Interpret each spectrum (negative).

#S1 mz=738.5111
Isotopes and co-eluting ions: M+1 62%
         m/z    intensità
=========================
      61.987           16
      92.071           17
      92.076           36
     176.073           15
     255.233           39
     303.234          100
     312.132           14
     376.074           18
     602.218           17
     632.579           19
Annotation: Ion formula probably C41H73NO8P-. Estimated probability 0.69. RT = 760 s Energy setting: 24.
Fragment ions: m/z 92.071 C3H10NO2- | m/z 176.073 C10H10NO2- | m/z 255.233 C16H31O2- | m/z 303.234 C20H31O2-

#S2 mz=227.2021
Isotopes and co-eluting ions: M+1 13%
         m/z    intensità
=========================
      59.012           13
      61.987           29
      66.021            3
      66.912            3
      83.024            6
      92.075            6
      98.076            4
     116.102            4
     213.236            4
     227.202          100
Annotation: Ion formula probably C14H27O2-. Possibly formed in the source. RT = 758 s Energy setting: 24.

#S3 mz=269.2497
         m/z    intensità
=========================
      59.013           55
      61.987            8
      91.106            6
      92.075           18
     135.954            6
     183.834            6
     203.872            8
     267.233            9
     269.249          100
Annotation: Composition C17H33O2-; not identified further. The spectrum may be mixed. RT = 759 s Energy setting: 24.

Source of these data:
Species: Homo sapiens
Acquired on: Thermo Q Exactive Orbitrap
This injection: strain: mobilized peripheral blood CD34+ cells; material: cultured cells; group: mPB-CD34+; chromatography: Reversed phase; ACQUITY UPLC HSS T3 (150 x 2.1mm,1.8um)
Title: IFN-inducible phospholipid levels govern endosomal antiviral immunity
